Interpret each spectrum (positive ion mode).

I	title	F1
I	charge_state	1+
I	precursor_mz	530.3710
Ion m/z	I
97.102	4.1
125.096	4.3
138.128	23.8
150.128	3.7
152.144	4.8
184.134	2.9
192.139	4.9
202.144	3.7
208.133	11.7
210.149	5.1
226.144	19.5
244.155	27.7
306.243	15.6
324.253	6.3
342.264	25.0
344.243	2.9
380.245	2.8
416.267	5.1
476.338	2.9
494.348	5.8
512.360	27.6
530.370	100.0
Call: Ion formula probably C28H52NO8+. Eluted at 6.7 min.
Fragment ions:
97.102 C7H13+
125.096 C8H13O+
138.128 C9H16N+
150.128 C10H16N+
152.144 C10H18N+
184.134 C10H18NO2+
192.139 C12H18NO+
202.144 C10H20NO3+
208.133 C12H18NO2+
210.149 C12H20NO2+
226.144 C12H20NO3+
244.155 C12H22NO4+
306.243 C19H32NO2+
342.264 C19H36NO4+
344.243 C18H34NO5+
416.267 C21H38NO7+
476.338 C28H46NO5+ loss of 3 H2O
494.348 C28H48NO6+ loss of 2 H2O
512.360 C28H50NO7+ loss of H2O
530.370 precursor

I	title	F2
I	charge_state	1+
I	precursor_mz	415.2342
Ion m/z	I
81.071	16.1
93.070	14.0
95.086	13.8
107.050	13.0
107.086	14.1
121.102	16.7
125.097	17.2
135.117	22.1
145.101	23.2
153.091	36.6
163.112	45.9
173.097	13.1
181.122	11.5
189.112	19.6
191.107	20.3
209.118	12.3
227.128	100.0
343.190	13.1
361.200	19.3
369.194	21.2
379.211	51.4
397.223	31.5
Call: Ion formula probably C21H35O8+. Eluted at 6.7 min.
Fragment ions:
81.071 C6H9+
93.070 C7H9+
95.086 C7H11+
107.050 C7H7O+
107.086 C8H11+
121.102 C9H13+
125.097 C8H13O+
135.117 C10H15+
145.101 C11H13+
153.091 C9H13O2+
163.112 C11H15O+
173.097 C12H13O+
181.122 C11H17O2+
189.112 C9H17O4+
191.107 C12H15O2+
209.118 C12H17O3+
227.128 C12H19O4+
343.190 C21H27O4+ loss of H8O4
369.194 C19H29O7+ loss of C2H6O
379.211 C21H31O6+ loss of 2 H2O
397.223 C21H33O7+ loss of H2O

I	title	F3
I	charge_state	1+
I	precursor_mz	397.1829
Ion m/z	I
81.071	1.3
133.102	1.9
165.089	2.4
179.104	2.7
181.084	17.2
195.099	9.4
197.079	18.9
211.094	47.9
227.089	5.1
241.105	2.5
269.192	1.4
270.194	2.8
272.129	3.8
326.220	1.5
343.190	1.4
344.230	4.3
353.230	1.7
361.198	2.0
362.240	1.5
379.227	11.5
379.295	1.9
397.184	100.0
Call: Ion formula probably C18H30NaO8+. Eluted at 6.7 min.
Ranked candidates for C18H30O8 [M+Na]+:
5% 9-(8-carboxyoctanoylperoxy)-9-oxononanoic acid, O=C(O)CCCCCCCC(=O)OOC(=O)CCCCCCCC(=O)O
4% CCCCCC(=O)CC=C(OO)OOC(=CCC(=O)CCCCC)OO
3% O=C(O)CCCCCCCC(=O)OCOC(=O)CCCCCCC(=O)O (in silico)
88% none of these
Fragment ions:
165.089 C8H14NaO2+
181.084 C8H14NaO3+
195.099 C9H16NaO3+
197.079 C8H14NaO4+
211.094 C9H16NaO4+
227.089 C9H16NaO5+
241.105 C10H18NaO5+
397.184 precursor

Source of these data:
Organism or sample type: Mus musculus
MS platform: Q Exactive
Preparation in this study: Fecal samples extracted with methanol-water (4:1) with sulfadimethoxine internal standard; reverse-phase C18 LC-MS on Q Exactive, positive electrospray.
Sample metadata: health: healthy; treatment: iron-enriched diet (0.6% Fe); method: C18 reverse phase, positive ESI, Q Exactive; time: day 75; extract: methanol-water (4:1); material: feces
Data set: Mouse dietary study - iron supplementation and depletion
Keywords: Dietary study, iron, metals
